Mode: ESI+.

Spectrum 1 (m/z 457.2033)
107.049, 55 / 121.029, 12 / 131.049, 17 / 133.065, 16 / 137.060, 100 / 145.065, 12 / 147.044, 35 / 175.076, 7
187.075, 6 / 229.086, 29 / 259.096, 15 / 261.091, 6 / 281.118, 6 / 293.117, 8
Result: Candidate ion formulas, none certain: C29H29O5+, score 0.15. Low-mass fragments fit 107.049 C7H7O+. Retention time: 241 s.

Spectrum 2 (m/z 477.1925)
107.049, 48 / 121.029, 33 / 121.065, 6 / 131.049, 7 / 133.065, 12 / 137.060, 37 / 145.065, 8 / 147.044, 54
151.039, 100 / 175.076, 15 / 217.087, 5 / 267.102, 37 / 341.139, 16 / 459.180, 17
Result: Tentative composition C28H29O7+. Possibly formed in the source. Confidence 0.64. Retention time: 243 s.
Peak assignments: m/z 107.049 C7H7O+ | m/z 121.029 C7H5O2+ | m/z 121.065 C8H9O+ | m/z 131.049 C9H7O+ | m/z 133.065 C9H9O+ | m/z 137.060 C8H9O2+ | m/z 145.065 C10H9O+ | m/z 147.044 C9H7O2+ | m/z 151.039 C8H7O3+ | m/z 175.076 C11H11O2+ | m/z 217.087 C13H13O3+ | m/z 267.102 C17H15O3+ | m/z 341.139 C20H21O5+ | m/z 459.180 C28H27O6+ loss of H2O

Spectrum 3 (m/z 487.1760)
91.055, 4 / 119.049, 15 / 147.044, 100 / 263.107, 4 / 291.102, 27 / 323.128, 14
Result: C29H27O7+; most likely C29H26O7 as [M+H]+. No structure assigned. Confidence 0.74. Retention time: 244 s.
Peak assignments: m/z 91.055 C7H7+ | m/z 119.049 C8H7O+ | m/z 147.044 C9H7O2+ | m/z 263.107 C18H15O2+ | m/z 291.102 C19H15O3+ | m/z 323.128 C20H19O4+

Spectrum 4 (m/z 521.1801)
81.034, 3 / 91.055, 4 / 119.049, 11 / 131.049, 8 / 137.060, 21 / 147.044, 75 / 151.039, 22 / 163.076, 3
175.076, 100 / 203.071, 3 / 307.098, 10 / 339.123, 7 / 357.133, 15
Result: C29H29O9+; most likely C29H28O9 as [M+H]+. No structure assigned. Confidence 0.89. Retention time: 246 s.
Peak assignments: m/z 91.055 C7H7+ | m/z 119.049 C8H7O+ | m/z 131.049 C9H7O+ | m/z 137.060 C8H9O2+ | m/z 147.044 C9H7O2+ | m/z 151.039 C8H7O3+ | m/z 175.076 C11H11O2+ | m/z 307.098 C19H15O4+ | m/z 339.123 C20H19O5+ | m/z 357.133 C20H21O6+

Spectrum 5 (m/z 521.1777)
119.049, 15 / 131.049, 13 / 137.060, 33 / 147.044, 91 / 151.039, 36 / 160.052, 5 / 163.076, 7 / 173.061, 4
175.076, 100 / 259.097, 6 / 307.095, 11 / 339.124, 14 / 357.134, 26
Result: C29H29O9+; most likely C29H28O9 as [M+H]+. No structure assigned. Confidence 0.88. Retention time: 247 s.
Peak assignments: m/z 119.049 C8H7O+ | m/z 131.049 C9H7O+ | m/z 137.060 C8H9O2+ | m/z 147.044 C9H7O2+ | m/z 151.039 C8H7O3+ | m/z 163.076 C10H11O2+ | m/z 175.076 C11H11O2+ | m/z 259.097 C15H15O4+ | m/z 339.124 C20H19O5+ | m/z 357.134 C20H21O6+

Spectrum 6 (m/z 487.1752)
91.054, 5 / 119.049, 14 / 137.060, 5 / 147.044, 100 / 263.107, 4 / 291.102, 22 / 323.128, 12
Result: C29H27O7+; most likely C29H26O7 as [M+H]+. No structure assigned. Confidence 0.74. Retention time: 250 s.
Peak assignments: m/z 91.054 C7H7+ | m/z 119.049 C8H7O+ | m/z 137.060 C8H9O2+ | m/z 147.044 C9H7O2+ | m/z 291.102 C19H15O3+ | m/z 323.128 C20H19O4+

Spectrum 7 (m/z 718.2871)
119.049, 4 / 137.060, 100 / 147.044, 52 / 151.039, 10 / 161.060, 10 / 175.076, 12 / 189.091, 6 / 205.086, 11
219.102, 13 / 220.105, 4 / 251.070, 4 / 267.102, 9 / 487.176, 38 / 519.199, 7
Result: Tentative composition C39H44NO12+. Confidence 0.64. Retention time: 251 s.
Peak assignments: m/z 119.049 C8H7O+ | m/z 137.060 C8H9O2+ | m/z 147.044 C9H7O2+ | m/z 151.039 C8H7O3+ | m/z 161.060 C10H9O2+ | m/z 175.076 C11H11O2+ | m/z 189.091 C12H13O2+ | m/z 205.086 C12H13O3+ | m/z 219.102 C13H15O3+ | m/z 251.070 C16H11O3+ | m/z 267.102 C17H15O3+ | m/z 487.176 C29H27O7+

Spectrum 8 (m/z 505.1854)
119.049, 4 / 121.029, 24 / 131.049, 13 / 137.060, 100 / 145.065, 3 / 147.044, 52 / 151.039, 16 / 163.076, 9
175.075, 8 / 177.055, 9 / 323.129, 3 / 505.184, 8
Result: Tentative composition C29H29O8+. Confidence 0.81. Retention time: 252 s.
Peak assignments: m/z 119.049 C8H7O+ | m/z 121.029 C7H5O2+ | m/z 131.049 C9H7O+ | m/z 137.060 C8H9O2+ | m/z 147.044 C9H7O2+ | m/z 151.039 C8H7O3+ | m/z 163.076 C10H11O2+ | m/z 175.075 C11H11O2+ | m/z 177.055 C10H9O3+ | m/z 505.184 C29H29O8+ precursor

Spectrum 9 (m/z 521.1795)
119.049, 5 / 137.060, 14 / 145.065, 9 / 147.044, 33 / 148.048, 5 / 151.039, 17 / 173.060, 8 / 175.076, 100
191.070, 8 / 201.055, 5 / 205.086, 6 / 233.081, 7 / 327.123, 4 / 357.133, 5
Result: C29H29O9+; most likely C29H28O9 as [M+H]+. No structure assigned. Confidence 0.86. Retention time: 253 s.
Peak assignments: m/z 119.049 C8H7O+ | m/z 137.060 C8H9O2+ | m/z 145.065 C10H9O+ | m/z 147.044 C9H7O2+ | m/z 151.039 C8H7O3+ | m/z 173.060 C11H9O2+ | m/z 175.076 C11H11O2+ | m/z 191.070 C11H11O3+ | m/z 201.055 C12H9O3+ | m/z 205.086 C12H13O3+ | m/z 233.081 C13H13O4+ | m/z 357.133 C20H21O6+

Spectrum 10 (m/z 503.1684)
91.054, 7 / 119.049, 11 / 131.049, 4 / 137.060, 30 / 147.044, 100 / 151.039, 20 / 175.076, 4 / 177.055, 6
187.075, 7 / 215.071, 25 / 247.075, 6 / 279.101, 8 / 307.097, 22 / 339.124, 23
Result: C29H27O8+; most likely C29H26O8 as [M+H]+. No structure assigned. Confidence 0.90. Retention time: 254 s.
Peak assignments: m/z 91.054 C7H7+ | m/z 119.049 C8H7O+ | m/z 137.060 C8H9O2+ | m/z 147.044 C9H7O2+ | m/z 151.039 C8H7O3+ | m/z 177.055 C10H9O3+ | m/z 187.075 C12H11O2+ | m/z 215.071 C13H11O3+ | m/z 247.075 C17H11O2+ | m/z 279.101 C18H15O3+ | m/z 307.097 C19H15O4+ | m/z 339.124 C20H19O5+
Structure candidates for C29H26O8 [M+H]+, most likely first: COc1cc(C2Oc3c(OC)cc(C=CC=O)cc3C2COC(=O)C=Cc2ccc(O)cc2)ccc1O (47%) | none of these (53%)

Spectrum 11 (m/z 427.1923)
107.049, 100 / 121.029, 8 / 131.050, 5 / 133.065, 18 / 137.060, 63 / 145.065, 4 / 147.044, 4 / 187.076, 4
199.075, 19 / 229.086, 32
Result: Tentative composition C28H27O4+. Confidence 0.62. Retention time: 254 s.
Peak assignments: m/z 107.049 C7H7O+ | m/z 121.029 C7H5O2+ | m/z 131.050 C9H7O+ | m/z 133.065 C9H9O+ | m/z 137.060 C8H9O2+ | m/z 187.076 C12H11O2+ | m/z 199.075 C13H11O2+ | m/z 229.086 C14H13O3+

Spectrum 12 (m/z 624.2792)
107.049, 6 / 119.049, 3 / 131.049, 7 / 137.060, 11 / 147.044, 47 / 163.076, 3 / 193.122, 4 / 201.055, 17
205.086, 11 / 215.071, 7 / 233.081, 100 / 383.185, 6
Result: Candidate ion formulas, none certain: C27H47NO13P+, score 0.65; C32H43NNaO10+, score 0.11. If C27H47NO13P+: fragment formulas: 233.081 C13H13O4+, 215.071 C13H11O3+, 205.086 C12H13O3+, 201.055 C12H9O3+, 147.044 C9H7O2+, 137.060 C8H9O2+, 131.049 C9H7O+, 107.049 C7H7O+. Retention time: 259 s.

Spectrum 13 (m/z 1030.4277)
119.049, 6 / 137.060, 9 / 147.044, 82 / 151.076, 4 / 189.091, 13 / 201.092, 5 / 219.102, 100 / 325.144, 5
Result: Likely Lariciresinol p-coumarate, COc1cc(CC2COC(c3ccc(O)c(OC)c3)C2COC(=O)C=Cc2ccc(O)cc2)ccc1O or a close isomer (C29H30O8, [2M+NH4]+). This ion alone may not settle the call. Confidence 0.75. Retention time: 259 s.
Peak assignments: m/z 119.049 C8H7O+ | m/z 137.060 C8H9O2+ | m/z 147.044 C9H7O2+ | m/z 189.091 C12H13O2+ | m/z 201.092 C13H13O2+ | m/z 219.102 C13H15O3+ | m/z 325.144 C20H21O4+

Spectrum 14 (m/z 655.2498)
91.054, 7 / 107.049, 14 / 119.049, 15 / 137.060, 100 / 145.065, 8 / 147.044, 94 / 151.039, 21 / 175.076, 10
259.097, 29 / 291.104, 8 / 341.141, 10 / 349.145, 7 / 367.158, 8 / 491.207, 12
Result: Candidate ion formulas, none certain: C33H39N2O12+, score 0.15. Low-mass fragments fit 107.049 C7H7O+, 91.054 C7H7+. Retention time: 260 s.

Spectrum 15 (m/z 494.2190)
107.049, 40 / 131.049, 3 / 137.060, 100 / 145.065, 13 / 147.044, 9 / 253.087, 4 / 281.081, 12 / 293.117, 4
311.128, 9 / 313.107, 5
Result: Candidate ion formulas, none certain: C28H32NO7+, score 0.49. Low-mass fragments fit 107.049 C7H7O+. Retention time: 263 s.

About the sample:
Organism: Cucumis melo
MS platform: Q Exactive
Sample: treatment: Bacillus FZB42; material: root
Data set: bacterized plants
Keywords: Bacterized plants
